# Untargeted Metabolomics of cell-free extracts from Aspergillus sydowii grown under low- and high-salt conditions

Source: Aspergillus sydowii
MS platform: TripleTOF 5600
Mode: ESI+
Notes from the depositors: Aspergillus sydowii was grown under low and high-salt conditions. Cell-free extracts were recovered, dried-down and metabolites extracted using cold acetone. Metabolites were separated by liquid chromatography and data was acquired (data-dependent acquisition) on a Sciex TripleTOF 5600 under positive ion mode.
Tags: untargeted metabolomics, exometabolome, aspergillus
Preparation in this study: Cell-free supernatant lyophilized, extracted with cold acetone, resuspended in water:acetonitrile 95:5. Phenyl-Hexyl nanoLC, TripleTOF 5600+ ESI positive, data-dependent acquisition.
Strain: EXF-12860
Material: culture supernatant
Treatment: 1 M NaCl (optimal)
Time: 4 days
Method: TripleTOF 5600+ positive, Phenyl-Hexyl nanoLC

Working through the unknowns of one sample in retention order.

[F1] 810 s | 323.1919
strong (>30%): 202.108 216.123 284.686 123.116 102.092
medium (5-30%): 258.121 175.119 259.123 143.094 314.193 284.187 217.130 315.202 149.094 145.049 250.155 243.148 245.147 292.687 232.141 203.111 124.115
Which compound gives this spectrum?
Neutral losses: C6H6 to 245.147.

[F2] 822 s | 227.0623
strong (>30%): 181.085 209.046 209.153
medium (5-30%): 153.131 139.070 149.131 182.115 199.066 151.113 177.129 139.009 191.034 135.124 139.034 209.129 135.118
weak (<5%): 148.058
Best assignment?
Neutral losses: CO to 199.066.

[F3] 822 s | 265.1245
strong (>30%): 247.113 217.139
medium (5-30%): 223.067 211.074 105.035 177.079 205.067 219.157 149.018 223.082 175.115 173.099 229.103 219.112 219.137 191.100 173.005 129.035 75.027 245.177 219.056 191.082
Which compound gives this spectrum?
Ranked ion formulas (unconfirmed): C10H21N2O4S+, score 0.25. Neutral losses: H2O to 247.113, 2 H2O to 229.103.

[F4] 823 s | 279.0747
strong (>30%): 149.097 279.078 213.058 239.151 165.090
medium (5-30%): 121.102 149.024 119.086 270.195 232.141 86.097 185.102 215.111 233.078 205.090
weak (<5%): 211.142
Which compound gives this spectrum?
Small ions: 86.097 C5H12N+.

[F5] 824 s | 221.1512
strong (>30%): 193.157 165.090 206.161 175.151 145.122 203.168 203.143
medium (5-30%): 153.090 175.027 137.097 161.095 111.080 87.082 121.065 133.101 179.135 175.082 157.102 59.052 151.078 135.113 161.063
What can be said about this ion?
Neutral losses: H2O to 203.143, CO to 193.157, C4H8 to 165.090, C5H8 to 153.090.

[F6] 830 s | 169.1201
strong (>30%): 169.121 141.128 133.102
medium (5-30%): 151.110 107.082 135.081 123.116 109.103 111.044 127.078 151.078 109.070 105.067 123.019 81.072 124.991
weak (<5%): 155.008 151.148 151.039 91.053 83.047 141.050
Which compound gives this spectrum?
Ion formula probably C10H17O2+. Confidence 0.79.
Fragment ions: m/z 83.047 C5H7O+; m/z 91.053 C7H7+; m/z 109.103 C8H13+; m/z 111.044 C6H7O2+; m/z 123.116 C9H15+; m/z 133.102 C10H13+; m/z 135.081 C9H11O+; m/z 141.128 C9H17O+; m/z 151.110 C10H15O+; m/z 169.121 precursor

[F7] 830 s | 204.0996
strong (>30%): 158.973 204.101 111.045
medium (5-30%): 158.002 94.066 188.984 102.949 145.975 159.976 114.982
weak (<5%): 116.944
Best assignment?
Ion formula probably C12H14NO2+.

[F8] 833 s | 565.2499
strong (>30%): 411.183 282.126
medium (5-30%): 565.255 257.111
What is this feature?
Ion formula probably C32H33N6O4+. Confidence 0.58.
Structure candidates for C32H32N6O4 [M+H]+, most likely first: 11% O=C1NC(Cc2cn(C34CC5C(=O)N6CCCC6C(=O)N5C3Nc3ccccc34)c3ccccc23)C(=O)N2CCCC12 (in silico); 8% Iso-naseseazine B, O=C1NC(Cc2c[nH]c3cc(C45CC6C(=O)N7CCCC7C(=O)N6C4Nc4ccccc45)ccc23)C(=O)N2CCCC12; 81% not listed

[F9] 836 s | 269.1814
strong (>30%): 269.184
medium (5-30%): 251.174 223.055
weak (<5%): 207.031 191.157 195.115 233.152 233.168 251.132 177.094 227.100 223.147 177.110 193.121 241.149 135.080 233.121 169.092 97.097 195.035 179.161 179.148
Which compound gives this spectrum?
Neutral losses: H2O to 251.174, C2H4 to 241.149.

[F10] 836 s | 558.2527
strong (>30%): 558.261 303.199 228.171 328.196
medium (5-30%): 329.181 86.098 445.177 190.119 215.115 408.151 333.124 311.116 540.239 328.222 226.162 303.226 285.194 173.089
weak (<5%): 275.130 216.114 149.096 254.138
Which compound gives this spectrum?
Neutral losses: H2O to 540.239. Small ions: 86.098 C5H12N+.

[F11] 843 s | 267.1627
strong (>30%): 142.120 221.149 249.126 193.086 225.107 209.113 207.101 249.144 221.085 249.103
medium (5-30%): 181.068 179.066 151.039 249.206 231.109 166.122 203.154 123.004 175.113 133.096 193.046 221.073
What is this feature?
No confident match or formula.

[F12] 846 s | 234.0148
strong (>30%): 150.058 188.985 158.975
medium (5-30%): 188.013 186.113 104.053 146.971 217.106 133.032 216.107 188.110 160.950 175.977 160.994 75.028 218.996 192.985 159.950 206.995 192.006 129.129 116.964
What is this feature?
Probably not a sample metabolite as such: calcium adduct ion, CaC8H11O4Na+. Confidence 0.65.

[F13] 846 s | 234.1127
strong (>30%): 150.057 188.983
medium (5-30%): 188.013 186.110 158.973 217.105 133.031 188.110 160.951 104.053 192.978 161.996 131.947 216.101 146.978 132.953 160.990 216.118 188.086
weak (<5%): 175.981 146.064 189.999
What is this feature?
Probably not a sample metabolite as such: calcium adduct ion, CaC10H21NONa+. Confidence 0.70.

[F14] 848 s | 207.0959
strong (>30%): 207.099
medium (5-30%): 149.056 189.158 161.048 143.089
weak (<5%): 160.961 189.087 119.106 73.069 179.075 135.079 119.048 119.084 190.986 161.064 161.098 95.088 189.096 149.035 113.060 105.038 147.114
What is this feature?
Neutral losses: H2O to 189.087.

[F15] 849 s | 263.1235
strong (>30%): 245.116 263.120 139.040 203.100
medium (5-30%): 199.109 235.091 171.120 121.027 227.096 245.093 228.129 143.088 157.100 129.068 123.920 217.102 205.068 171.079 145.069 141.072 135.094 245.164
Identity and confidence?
Neutral losses: H2O to 245.116, C2H4 to 235.091, CH2O2 + H2O to 199.109.

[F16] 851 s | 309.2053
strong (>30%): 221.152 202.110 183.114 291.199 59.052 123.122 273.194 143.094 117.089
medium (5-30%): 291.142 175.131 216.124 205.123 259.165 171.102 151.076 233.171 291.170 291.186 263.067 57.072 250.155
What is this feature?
No annotation.

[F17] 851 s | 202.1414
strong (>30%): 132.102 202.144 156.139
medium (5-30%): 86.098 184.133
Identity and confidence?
Ion formula probably C10H20NO3+. A better scan would help confirm this. Confidence 0.77.
Structure candidates for C10H19NO3 [M+H]+, most likely first: 7% C4:0 N-Acyl Leucine, CCCC(=O)NC(CC(C)C)C(=O)O; 3% N-butyryl-isoleucine, CCCC(=O)NC(C(=O)O)C(C)CC; 90% not listed
Fragment ions: m/z 86.098 C5H12N+; m/z 132.102 C6H14NO2+; m/z 156.139 C9H18NO+; m/z 184.133 C10H18NO2+; m/z 202.144 precursor

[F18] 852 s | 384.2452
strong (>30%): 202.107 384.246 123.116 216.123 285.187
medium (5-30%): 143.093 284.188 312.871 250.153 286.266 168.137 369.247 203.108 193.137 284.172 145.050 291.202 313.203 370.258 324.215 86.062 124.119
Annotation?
Neutral losses: H3PO4 to 286.266. Small ions: 86.062 C4H8NO+.

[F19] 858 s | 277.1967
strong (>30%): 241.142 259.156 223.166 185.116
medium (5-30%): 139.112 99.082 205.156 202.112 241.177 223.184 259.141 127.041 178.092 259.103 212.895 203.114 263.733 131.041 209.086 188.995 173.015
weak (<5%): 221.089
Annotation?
Neutral losses: 2 H2O to 241.177, 3 H2O to 223.166.

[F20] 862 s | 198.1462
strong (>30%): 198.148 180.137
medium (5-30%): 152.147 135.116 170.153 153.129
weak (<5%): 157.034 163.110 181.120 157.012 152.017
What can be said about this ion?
Composition C11H20NO2+; not identified further. A better scan would help confirm this. Confidence 0.98.
Structure candidates for C11H19NO2 [M+H]+, most likely first: 10% azacyclododecane-2,12-dione, O=C1CCCCCCCCCC(=O)N1; 90% not listed
Fragment ions: m/z 135.116 C10H15+; m/z 153.129 C10H17O+; m/z 170.153 C10H20NO+; m/z 180.137 C11H18NO+; m/z 198.148 precursor

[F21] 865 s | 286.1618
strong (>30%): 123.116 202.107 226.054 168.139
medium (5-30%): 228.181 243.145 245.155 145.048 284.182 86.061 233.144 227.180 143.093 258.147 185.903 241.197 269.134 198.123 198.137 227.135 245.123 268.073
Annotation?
Neutral losses: NH3 to 269.134. Small ions: 86.061 C4H8NO+.

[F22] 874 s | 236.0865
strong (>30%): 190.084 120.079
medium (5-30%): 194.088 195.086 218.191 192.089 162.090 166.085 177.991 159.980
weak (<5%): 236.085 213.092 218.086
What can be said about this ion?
Ranked ion formulas (unconfirmed): C7H14N3O6+, score 0.70. If right, neutral C7H13N3O6, [M+H]+.
